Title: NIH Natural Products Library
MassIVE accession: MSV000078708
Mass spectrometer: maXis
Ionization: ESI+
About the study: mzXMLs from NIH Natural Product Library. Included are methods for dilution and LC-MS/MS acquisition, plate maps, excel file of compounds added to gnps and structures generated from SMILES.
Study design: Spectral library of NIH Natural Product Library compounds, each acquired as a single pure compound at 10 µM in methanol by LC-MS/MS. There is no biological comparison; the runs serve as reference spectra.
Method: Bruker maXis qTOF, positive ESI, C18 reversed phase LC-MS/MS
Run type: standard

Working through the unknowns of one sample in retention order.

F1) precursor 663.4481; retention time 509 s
133.0661; 15 C9H9O+ / 225.0798; 35 / 311.2964; 20 / 327.0769; 35 C18H16O4P+ / 383.1400; 62 C22H24O4P+ /
439.2048; 91 C26H32O4P+ / 440.2127; 37 / 489.3172; 15 C29H46O4P+ (C13H18 lost) / 495.2693; 100 C30H40O4P+ (C12H24 lost) / 496.2663; 28 /
551.3321; 17 C34H48O4P+ (C8H16 lost) / 552.3326; 28 / 601.4494; 17 / 661.4606; 38
-> Best ion formula, uncertain: C42H64O4P+. (p = 0.57).
Ranked candidates for C42H63O4P [M+H]+: Tris(2,4-di-tert-butylphenyl)phosphate, CC(C)(C)c1ccc(OP(=O)(Oc2ccc(C(C)(C)C)cc2C(C)(C)C)Oc2ccc(C(C)(C)C)cc2C(C)(C)C)c(C(C)(C)C)c1 (16%); not listed (84%)

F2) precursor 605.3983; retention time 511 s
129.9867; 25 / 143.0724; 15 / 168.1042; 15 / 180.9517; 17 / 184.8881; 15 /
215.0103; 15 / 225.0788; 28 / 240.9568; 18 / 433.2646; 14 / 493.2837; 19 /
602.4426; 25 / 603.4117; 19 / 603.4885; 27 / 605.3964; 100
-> Best ion formula, uncertain: C33H58NaO8+. This scan alone may not settle the call. Some main peaks are unassigned, so the spectrum may be mixed.

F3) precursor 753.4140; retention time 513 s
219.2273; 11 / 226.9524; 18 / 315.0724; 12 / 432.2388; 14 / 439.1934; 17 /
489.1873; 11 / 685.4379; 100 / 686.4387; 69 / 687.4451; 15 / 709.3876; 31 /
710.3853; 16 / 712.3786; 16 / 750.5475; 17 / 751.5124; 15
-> Formula: undetermined. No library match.

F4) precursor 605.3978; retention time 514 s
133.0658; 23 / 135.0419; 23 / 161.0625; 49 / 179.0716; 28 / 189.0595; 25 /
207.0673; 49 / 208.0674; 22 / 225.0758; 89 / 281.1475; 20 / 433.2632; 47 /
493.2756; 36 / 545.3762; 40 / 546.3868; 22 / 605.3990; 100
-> Best ion formula, uncertain: C33H58NaO8+. This scan alone may not settle the call.

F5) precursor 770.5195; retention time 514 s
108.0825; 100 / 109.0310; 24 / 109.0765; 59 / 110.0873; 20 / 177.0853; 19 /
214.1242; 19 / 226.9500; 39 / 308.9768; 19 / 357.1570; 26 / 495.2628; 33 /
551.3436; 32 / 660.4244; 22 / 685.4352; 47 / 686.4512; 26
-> Low-mass fragments fit 108.0825 C7H10N+. Formula: undetermined. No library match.

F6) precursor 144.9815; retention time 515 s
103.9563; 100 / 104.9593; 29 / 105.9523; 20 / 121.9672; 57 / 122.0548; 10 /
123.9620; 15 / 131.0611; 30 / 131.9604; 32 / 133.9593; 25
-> Likely inorganic or metal-containing ion. (p = 0.80)

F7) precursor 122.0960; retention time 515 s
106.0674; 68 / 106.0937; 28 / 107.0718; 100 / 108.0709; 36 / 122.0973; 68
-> Ion formula C8H12N+; adduct and structure open. This scan alone may not settle the call.

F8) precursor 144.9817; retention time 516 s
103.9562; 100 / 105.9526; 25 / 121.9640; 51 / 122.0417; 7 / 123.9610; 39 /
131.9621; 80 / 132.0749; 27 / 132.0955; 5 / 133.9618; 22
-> Likely inorganic or metal-containing ion. (p = 0.80)

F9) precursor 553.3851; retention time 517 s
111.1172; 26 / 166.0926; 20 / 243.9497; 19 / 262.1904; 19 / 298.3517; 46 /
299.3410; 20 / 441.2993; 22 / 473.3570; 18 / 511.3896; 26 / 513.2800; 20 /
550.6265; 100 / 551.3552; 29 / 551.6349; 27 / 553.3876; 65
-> Low-mass fragments fit 111.1172 C8H15+. Formula: undetermined. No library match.

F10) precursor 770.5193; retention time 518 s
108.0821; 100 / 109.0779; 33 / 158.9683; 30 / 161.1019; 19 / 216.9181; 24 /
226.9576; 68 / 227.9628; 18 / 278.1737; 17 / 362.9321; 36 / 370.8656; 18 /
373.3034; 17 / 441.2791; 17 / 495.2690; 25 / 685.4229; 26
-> Low-mass fragments fit 109.0779 C6H9N2+, 108.0821 C7H10N+. Formula: undetermined. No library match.

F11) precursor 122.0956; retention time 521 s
106.0668; 100 C7H8N+ (CH4 lost) / 107.0746; 41 / 108.0768; 34 / 120.0821; 17 / 122.0977; 45 C8H12N+ (precursor)
-> Tentatively N,N-Dimethylaniline, CN(C)c1ccccc1 (C8H11N, [M+H]+). (p = 0.59).
Ranked candidates for C8H11N [M+H]+: N,N-Dimethylaniline, CN(C)c1ccccc1 (59%); 2,4,6-Trimethylpyridine, Cc1cc(C)nc(C)c1 (5%); not listed (36%)

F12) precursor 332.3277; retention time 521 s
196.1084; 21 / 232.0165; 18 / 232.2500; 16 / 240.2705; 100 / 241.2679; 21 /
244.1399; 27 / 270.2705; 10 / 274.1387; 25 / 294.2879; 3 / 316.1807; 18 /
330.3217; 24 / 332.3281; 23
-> Tentatively Benzyl-dimethyl-tetradecylammonium, CCCCCCCCCCCCCC[N+](C)(C)Cc1ccccc1 or a related isomer (C23H42N, [M]+). Some main peaks are unassigned, so the spectrum may be mixed.

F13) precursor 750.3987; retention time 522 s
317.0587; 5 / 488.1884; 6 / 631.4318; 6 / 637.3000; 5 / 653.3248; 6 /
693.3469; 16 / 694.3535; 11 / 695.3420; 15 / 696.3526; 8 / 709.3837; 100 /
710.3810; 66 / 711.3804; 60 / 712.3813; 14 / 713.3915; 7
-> Tentative formulas, best first: C46H56NO8+ (91% of fragment height). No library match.

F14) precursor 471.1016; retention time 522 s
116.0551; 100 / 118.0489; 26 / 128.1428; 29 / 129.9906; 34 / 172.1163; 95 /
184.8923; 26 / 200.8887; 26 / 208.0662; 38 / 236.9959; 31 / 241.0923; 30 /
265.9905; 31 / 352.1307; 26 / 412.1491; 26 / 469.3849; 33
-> Low-mass fragments fit 128.1428 C8H18N+, 118.0489 C4H8NO3+. Formula: undetermined. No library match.

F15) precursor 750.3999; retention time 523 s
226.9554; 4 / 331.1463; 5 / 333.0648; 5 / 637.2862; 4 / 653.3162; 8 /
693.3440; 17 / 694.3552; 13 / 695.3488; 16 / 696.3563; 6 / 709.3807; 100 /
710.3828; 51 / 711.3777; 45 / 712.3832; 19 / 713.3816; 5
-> Tentative formulas, best first: C46H56NO8+ (94% of fragment height). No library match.

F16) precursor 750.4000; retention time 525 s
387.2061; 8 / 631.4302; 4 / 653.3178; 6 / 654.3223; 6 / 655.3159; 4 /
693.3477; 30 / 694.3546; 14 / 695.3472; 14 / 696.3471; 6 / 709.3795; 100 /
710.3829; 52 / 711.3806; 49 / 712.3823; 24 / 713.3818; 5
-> Tentative formulas, best first: C37H61NNaO13+ (100% of fragment height). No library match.

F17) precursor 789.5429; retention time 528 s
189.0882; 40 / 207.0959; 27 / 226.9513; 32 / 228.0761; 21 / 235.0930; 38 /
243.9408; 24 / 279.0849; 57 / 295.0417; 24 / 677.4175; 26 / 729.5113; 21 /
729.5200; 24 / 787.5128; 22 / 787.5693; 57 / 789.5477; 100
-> Neutral losses: C2H4O2 to 729.5200. Formula: undetermined. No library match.

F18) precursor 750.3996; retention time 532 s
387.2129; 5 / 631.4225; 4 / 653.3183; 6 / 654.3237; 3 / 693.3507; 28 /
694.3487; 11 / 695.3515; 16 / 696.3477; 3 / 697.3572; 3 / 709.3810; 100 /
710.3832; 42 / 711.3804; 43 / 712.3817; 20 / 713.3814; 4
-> Tentative formulas, best first: C46H56NO8+ (98% of fragment height). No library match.

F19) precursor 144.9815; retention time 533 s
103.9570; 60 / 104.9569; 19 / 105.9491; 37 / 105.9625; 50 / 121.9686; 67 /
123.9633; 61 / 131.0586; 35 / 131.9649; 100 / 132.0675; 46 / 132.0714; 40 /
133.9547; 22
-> Likely inorganic or metal-containing ion. (p = 0.80)

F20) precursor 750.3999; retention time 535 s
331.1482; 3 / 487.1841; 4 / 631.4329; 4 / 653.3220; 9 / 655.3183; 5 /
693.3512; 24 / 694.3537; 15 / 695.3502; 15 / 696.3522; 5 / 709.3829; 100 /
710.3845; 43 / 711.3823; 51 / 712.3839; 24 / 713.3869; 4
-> Tentative formulas, best first: C46H56NO8+ (97% of fragment height). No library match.

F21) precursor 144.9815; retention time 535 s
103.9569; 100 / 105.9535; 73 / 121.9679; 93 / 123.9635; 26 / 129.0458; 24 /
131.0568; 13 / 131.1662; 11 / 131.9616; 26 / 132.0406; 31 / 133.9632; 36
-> Likely inorganic or metal-containing ion. (p = 0.80)

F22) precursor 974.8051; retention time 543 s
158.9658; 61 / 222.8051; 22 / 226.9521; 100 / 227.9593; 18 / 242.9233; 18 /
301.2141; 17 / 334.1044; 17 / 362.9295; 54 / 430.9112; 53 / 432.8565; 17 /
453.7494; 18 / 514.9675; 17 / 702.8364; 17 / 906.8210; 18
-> Best ion formula, uncertain: C63H108NO6+. This scan alone may not settle the call. Some main peaks are unassigned, so the spectrum may be mixed.

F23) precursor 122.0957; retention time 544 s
105.0550; 31 / 106.0664; 100 C7H8N+ (CH4 lost) / 106.1390; 6 / 107.0727; 65 / 107.0926; 11 /
108.0814; 34 C7H10N+ (CH2 lost) / 108.8879; 15 / 122.0946; 40
-> Tentatively N,N-Dimethylaniline, CN(C)c1ccccc1 (C8H11N, [M+H]+). (p = 0.56).
Ranked candidates for C8H11N [M+H]+: N,N-Dimethylaniline, CN(C)c1ccccc1 (56%); 2,4,6-Trimethylpyridine, Cc1cc(C)nc(C)c1 (5%); not listed (39%)

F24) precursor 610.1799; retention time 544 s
147.0680; 50 / 207.0307; 55 C10H7O5+ / 221.0837; 84 / 222.0860; 63 / 266.0234; 46 /
267.0028; 48 / 281.0562; 60 / 282.0495; 66 C8H12NO10+ / 299.0681; 61 C20H11O3+ / 300.0679; 47 C19H10NO3+ /
355.0688; 100 / 356.0659; 60 / 375.0856; 46 / 419.0020; 61
-> Best ion formula, uncertain: C27H32NO15+. This scan alone may not settle the call. (p = 0.54)

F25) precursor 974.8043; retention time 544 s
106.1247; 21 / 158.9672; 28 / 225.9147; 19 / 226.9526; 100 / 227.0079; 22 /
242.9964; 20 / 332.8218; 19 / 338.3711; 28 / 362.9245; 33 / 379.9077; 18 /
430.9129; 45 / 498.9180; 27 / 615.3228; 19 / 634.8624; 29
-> Best ion formula, uncertain: C63H108NO6+. This scan alone may not settle the call. Some main peaks are unassigned, so the spectrum may be mixed.

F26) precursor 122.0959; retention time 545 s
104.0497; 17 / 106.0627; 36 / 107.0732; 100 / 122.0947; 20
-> Tentatively N,N-Dimethylaniline, CN(C)c1ccccc1 (C8H11N, [M+H]+). This scan alone may not settle the call. (p = 0.55).
Ranked candidates for C8H11N [M+H]+: N,N-Dimethylaniline, CN(C)c1ccccc1 (55%); 2,4,6-Trimethylpyridine, Cc1cc(C)nc(C)c1 (5%); not listed (40%)

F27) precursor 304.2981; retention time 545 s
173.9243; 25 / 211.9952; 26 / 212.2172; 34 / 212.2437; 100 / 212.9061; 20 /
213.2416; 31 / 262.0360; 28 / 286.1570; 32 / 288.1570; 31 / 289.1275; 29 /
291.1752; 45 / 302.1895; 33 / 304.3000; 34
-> Ion formula C21H38N+; adduct and structure open. This scan alone may not settle the call. Some main peaks are unassigned, so the spectrum may be mixed.

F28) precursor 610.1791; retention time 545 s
221.0841; 47 / 226.9536; 40 / 239.0947; 43 / 267.0028; 100 / 281.0510; 99 C9H13O10+ /
283.2598; 35 / 285.0131; 47 / 299.0659; 59 / 326.9741; 41 / 341.0161; 36 C13H9O11+ /
355.0770; 53 / 357.0629; 43 C18H13O8+ / 400.9879; 39 / 417.0373; 35
-> Best ion formula, uncertain: C27H32NO15+. This scan alone may not settle the call. (p = 0.56)

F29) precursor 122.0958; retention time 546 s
106.0671; 100 C7H8N+ (CH4 lost) / 107.0752; 54 / 108.0825; 24 C7H10N+ (CH2 lost) / 120.0775; 27 / 122.0952; 96 C8H12N+ (precursor)
-> Tentatively N,N-Dimethylaniline, CN(C)c1ccccc1 (C8H11N, [M+H]+). (p = 0.58).
Ranked candidates for C8H11N [M+H]+: N,N-Dimethylaniline, CN(C)c1ccccc1 (58%); 2,4,6-Trimethylpyridine, Cc1cc(C)nc(C)c1 (5%); not listed (37%)
